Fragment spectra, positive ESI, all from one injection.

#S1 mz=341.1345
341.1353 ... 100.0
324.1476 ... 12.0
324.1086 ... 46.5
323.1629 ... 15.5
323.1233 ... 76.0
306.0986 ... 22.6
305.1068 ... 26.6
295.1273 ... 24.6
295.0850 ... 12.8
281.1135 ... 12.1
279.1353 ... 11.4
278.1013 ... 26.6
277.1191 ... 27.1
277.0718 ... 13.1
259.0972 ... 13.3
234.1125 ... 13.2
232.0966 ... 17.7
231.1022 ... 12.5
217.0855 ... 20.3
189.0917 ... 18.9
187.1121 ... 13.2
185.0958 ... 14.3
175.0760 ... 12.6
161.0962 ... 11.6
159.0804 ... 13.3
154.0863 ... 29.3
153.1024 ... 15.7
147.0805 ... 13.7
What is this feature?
Mass differences fit NH3 to 324.1086, H2O + NH3 to 306.0986, C2H4O2 to 281.1135, CH2O2 + H2O to 277.1191. Main product ions: 324.1086 C15H18NO7+, 306.0986 C15H16NO6+, 277.1191 C14H17N2O4+, 217.0855 C13H13O3+, 189.0917 C12H13O2+, 154.0863 C8H12NO2+. Composition C15H21N2O7+; not identified further. Estimated probability 1.00. Eluted at 121 s.

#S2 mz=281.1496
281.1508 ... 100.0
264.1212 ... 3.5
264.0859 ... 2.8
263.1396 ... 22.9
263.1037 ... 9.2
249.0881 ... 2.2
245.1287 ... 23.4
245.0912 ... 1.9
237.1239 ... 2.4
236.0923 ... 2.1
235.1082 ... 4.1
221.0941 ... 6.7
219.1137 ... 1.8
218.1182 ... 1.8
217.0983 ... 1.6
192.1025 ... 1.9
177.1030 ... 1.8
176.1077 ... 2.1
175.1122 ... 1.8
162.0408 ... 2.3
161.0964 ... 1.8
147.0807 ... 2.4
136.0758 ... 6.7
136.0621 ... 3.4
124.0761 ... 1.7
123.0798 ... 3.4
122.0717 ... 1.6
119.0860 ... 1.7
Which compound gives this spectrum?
Mass differences fit H2O to 263.1396, 2 H2O to 245.1287, C2H6O to 235.1082. Fragments: 263.1396 C14H19N2O3+, 245.1287 C14H17N2O2+, 235.1082 C12H15N2O3+, 136.0758 C8H10NO+. Tentative composition C14H21N2O4+. Estimated probability 0.59. Eluted at 124 s.

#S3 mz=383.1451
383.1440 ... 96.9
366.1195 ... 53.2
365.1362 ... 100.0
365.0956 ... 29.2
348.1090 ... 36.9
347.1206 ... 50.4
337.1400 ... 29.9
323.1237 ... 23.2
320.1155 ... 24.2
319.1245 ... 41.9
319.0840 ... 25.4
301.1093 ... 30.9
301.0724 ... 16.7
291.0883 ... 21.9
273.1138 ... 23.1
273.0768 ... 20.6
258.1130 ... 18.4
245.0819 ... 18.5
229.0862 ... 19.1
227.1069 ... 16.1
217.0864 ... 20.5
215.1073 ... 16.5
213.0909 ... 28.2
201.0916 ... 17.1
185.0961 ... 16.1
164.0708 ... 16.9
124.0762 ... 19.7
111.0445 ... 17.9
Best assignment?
Mass differences fit NH3 to 366.1195, H2O to 365.1362, H2O + NH3 to 348.1090, CH2O2 to 337.1400. Peaks explained: 366.1195 C17H20NO8+, 348.1090 C17H18NO7+, 337.1400 C16H21N2O6+. Tentative composition C17H23N2O8+. Estimated probability 0.66. Eluted at 133 s.

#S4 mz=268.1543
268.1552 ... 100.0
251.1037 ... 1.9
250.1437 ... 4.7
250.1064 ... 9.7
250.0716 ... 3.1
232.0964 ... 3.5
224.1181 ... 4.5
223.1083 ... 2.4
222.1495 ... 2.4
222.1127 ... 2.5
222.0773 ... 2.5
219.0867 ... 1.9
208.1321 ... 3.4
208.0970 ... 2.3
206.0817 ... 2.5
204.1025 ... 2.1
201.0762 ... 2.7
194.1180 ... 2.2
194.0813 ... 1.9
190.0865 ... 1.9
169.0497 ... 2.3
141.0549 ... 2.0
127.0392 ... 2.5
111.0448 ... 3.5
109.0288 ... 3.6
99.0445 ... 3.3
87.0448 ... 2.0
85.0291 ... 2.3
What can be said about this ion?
Mass differences fit H2O to 250.1437, CH2O2 to 222.1495, C2H6O to 222.1127. Assigned ions: 250.1437 C14H20NO3+, 111.0448 C6H7O2+, 109.0288 C6H5O2+, 99.0445 C5H7O2+. C14H22NO4+; most likely C14H21NO4 as [M+H]+. No structure assigned. Estimated probability 0.78. Eluted at 119 s.

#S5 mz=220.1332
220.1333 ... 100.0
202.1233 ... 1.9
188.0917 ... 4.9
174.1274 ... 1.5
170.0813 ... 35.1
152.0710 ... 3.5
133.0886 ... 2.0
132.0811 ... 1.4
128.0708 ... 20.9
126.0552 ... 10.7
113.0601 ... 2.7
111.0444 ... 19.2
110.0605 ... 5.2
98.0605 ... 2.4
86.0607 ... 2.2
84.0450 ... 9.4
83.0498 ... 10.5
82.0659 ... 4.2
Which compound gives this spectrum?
Mass differences fit C5H8 to 152.0710. Assigned ions: 128.0708 C6H10NO2+, 126.0552 C6H8NO2+, 111.0444 C6H7O2+, 83.0498 C5H7O+. C13H18NO2+; most likely C13H17NO2 as [M+H]+. No structure assigned. Estimated probability 0.79. Eluted at 105 s.

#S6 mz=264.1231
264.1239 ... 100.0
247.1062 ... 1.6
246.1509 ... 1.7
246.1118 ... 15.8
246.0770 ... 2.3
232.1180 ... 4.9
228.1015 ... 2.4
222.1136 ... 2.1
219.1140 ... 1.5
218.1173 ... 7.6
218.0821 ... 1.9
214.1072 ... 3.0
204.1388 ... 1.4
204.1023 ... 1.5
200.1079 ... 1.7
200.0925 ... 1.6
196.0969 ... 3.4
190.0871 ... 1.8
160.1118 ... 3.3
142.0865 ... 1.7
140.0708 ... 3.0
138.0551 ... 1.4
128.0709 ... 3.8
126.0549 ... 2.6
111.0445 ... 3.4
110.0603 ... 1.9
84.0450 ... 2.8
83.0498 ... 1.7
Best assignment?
Mass differences fit 2 H2O to 228.1015, C2H2O to 222.1136, CH2O2 to 218.1173, C2H6O to 218.0821. Peaks explained: 218.1173 C13H16NO2+, 128.0709 C6H10NO2+. Composition C14H18NO4+; not identified further. Estimated probability 1.00. Eluted at 123 s.

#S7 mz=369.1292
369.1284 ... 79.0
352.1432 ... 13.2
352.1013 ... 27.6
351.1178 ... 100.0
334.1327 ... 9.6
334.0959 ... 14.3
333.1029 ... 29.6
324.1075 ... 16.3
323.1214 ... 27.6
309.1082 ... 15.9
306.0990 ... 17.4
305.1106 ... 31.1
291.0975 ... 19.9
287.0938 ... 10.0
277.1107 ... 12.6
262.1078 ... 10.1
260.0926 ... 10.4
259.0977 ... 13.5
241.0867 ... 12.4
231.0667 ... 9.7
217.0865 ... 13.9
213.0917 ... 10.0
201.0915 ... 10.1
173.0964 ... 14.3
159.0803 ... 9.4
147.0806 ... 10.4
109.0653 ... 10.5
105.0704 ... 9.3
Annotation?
Mass differences fit CH3NO to 324.1075, C2H4O2 to 309.1082. Composition C16H21N2O8+; not identified further. A better scan would help confirm this. Eluted at 111 s.

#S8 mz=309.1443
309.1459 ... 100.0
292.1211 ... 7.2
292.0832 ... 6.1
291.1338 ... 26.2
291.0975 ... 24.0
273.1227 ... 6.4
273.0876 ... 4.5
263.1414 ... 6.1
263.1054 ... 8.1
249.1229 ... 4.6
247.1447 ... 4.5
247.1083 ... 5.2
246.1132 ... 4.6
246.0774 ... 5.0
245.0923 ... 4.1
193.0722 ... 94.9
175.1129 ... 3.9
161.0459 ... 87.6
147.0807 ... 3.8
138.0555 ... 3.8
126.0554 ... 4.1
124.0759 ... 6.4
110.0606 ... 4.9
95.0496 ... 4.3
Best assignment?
Mass differences fit H2O to 291.1338. Composition C15H21N2O5+; not identified further. A better scan would help confirm this. Eluted at 115 s.

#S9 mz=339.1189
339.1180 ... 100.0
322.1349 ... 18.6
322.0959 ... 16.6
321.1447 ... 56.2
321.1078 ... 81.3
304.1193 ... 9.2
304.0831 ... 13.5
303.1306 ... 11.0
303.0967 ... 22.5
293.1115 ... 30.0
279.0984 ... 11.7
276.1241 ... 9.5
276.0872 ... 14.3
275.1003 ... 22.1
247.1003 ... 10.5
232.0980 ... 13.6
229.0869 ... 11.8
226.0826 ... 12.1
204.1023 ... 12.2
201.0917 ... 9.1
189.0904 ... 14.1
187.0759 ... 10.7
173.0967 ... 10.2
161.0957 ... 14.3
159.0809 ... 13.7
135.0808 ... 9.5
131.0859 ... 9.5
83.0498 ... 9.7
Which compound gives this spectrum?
Mass differences fit H2O + NH3 to 304.0831, C2H4O2 to 279.0984. Fragment formulas: 321.1078 C15H17N2O6+, 276.0872 C14H14NO5+, 189.0904 C12H13O2+, 161.0957 C11H13O+. Tentative composition C15H19N2O7+. Estimated probability 0.53. Eluted at 124 s.

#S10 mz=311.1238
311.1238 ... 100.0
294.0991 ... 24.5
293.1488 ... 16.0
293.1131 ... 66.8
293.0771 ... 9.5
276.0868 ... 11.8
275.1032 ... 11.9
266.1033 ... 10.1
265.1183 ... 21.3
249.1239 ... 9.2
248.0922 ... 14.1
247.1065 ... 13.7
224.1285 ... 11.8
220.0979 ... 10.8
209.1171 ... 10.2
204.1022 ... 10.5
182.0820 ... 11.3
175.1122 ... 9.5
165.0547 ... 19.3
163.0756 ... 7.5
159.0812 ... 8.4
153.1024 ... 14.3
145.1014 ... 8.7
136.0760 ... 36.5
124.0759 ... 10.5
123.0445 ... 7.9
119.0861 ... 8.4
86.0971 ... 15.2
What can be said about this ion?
Mass differences fit NH3 to 294.0991, H2O to 293.1131, 2 H2O to 275.1032, CH2O2 to 265.1183. Fragments: 293.1131 C14H17N2O5+, 265.1183 C13H17N2O4+, 165.0547 C9H9O3+, 153.1024 C8H13N2O+, 136.0760 C8H10NO+, 86.0971 C5H12N+. Tentatively NC(=O)CCC(NC(Cc1ccc(O)cc1)C(=O)O)C(=O)O or a related isomer (C14H18N2O6, [M+H]+). Class: Carboxylic acids and derivatives. Estimated probability 0.54. Eluted at 104 s.
Possible structures for C14H18N2O6 [M+H]+ (probability): NC(=O)CCC(NC(Cc1ccc(O)cc1)C(=O)O)C(=O)O 0.17 | none of these 0.83

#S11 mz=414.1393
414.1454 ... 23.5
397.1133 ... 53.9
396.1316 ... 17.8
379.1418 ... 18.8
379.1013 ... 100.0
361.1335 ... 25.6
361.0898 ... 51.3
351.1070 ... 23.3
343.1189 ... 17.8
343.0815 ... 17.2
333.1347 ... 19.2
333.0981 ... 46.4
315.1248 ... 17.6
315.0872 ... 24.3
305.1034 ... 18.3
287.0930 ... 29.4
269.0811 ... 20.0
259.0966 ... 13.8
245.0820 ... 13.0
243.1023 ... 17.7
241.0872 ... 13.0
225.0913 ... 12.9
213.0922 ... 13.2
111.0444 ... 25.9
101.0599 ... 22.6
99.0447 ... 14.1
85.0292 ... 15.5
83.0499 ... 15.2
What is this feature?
Mass differences fit NH3 to 397.1133. C18H24NO10+; most likely C18H20O10 as [M+NH4]+. No structure assigned. Estimated probability 0.87. Eluted at 128 s.

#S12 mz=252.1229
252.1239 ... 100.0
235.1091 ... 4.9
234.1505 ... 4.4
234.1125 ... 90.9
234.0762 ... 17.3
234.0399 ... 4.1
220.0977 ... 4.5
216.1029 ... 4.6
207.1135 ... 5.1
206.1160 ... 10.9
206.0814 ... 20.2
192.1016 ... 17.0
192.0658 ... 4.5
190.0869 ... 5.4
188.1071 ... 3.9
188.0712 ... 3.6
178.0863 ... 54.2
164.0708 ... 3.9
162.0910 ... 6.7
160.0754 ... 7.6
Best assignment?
Mass differences fit H2O to 234.1125, C2H6O to 206.0814, C2H4O2 to 192.1016. Main product ions: 234.1125 C13H16NO3+, 206.0814 C11H12NO3+, 192.1016 C11H14NO2+, 178.0863 C10H12NO2+, 162.0910 C10H12NO+, 160.0754 C10H10NO+. C13H18NO4+; most likely C13H17NO4 as [M+H]+. No structure assigned. Estimated probability 0.89. Eluted at 132 s.

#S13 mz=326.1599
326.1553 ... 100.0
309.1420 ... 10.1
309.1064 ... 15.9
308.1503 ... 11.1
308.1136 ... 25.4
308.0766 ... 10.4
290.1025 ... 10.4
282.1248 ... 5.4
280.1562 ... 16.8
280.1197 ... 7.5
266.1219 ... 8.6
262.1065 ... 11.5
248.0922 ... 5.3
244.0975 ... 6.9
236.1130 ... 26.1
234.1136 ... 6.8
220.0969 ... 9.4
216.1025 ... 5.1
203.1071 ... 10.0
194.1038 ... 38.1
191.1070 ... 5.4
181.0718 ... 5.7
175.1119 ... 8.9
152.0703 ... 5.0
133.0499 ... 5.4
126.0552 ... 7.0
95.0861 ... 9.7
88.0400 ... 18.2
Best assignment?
Mass differences fit H2O to 308.1503, CH2O2 to 280.1562, C2H6O to 280.1197. By mass alone: 133.0499 C5H9O4+, 126.0552 C6H8NO2+, 95.0861 C7H11+. Formula: undetermined. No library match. Eluted at 122 s.

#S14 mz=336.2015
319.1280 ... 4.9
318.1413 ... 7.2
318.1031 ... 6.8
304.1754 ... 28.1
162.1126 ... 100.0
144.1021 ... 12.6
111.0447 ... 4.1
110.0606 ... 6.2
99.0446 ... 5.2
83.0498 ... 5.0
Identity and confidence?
Mass differences fit CH4O to 304.1754. Fragments: 304.1754 C14H26NO6+, 162.1126 C7H16NO3+. Tentative composition C15H30NO7+. Estimated probability 0.78. Eluted at 110 s.

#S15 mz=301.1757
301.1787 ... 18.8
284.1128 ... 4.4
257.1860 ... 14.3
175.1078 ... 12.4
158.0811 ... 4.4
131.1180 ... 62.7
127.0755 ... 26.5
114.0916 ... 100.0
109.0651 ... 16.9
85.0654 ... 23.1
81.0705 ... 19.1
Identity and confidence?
Mass differences fit CO2 to 257.1860. Peaks explained: 131.1180 C6H15N2O+, 127.0755 C7H11O2+, 114.0916 C6H12NO+, 85.0654 C5H9O+. Tentative composition C14H25N2O5+. Estimated probability 0.86. Eluted at 133 s.

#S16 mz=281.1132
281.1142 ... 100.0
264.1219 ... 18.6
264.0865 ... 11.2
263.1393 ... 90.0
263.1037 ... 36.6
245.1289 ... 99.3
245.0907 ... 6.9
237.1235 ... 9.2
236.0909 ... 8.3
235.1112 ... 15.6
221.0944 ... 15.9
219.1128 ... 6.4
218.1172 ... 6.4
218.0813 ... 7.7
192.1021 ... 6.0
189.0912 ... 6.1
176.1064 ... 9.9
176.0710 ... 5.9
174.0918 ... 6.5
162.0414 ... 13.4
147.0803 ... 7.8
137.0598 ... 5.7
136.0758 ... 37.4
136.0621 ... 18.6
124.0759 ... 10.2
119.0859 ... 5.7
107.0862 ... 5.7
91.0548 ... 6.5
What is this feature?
Mass differences fit NH3 to 264.0865, H2O to 263.1037. Tentative composition C13H17N2O5+. The call may need more than this one scan. Eluted at 127 s.

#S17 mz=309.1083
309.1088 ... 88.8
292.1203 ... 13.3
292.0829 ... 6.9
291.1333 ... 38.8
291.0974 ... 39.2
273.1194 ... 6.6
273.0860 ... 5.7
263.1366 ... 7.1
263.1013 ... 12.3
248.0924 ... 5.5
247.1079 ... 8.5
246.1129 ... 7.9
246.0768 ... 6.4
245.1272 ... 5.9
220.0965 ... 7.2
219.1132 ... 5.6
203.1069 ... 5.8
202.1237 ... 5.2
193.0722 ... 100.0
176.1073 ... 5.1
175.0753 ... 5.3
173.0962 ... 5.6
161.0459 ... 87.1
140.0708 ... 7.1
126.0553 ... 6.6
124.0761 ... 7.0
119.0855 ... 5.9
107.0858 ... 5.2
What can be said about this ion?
Mass differences fit H2O to 291.0974. Fragment formulas: 291.0974 C14H15N2O5+, 247.1079 C13H15N2O3+. Tentative composition C14H17N2O6+. Eluted at 113 s.

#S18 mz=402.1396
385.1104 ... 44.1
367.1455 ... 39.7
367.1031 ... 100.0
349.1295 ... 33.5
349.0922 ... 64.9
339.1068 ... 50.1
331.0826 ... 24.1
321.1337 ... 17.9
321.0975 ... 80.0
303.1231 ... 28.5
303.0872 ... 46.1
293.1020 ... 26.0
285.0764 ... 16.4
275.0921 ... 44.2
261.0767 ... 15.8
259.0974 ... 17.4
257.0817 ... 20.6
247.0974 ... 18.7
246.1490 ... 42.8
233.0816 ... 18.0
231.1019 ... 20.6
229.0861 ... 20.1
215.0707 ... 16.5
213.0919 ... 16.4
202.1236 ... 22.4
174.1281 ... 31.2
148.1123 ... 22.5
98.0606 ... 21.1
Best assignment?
Mass differences fit H2O + NH3 to 367.1031. Composition C17H24NO10+; not identified further. A better scan would help confirm this. Estimated probability 0.97. Eluted at 132 s.

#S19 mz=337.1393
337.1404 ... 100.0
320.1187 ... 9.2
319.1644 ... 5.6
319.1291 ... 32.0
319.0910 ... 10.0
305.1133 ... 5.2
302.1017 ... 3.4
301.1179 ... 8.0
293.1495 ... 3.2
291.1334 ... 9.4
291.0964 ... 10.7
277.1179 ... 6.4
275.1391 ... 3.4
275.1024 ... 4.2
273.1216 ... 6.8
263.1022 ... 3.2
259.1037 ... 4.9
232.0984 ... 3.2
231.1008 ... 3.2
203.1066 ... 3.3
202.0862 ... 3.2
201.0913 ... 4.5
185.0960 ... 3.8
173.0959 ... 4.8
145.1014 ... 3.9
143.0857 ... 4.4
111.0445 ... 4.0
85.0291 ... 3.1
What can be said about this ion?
Mass differences fit H2O to 319.1291, 2 H2O to 301.1179, CH2O2 to 291.1334, C2H4O2 to 277.1179. Peaks explained: 319.1291 C16H19N2O5+, 305.1133 C15H17N2O5+, 301.1179 C16H17N2O4+, 277.1179 C14H17N2O4+. Tentative composition C16H21N2O6+. Estimated probability 0.85. Eluted at 118 s.

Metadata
Source given for the study: environmental samples
Instrument: Q Exactive
Preparation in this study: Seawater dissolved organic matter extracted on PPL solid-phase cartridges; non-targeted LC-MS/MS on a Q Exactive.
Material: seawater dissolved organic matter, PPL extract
Extract: PPL solid-phase extraction
Setting: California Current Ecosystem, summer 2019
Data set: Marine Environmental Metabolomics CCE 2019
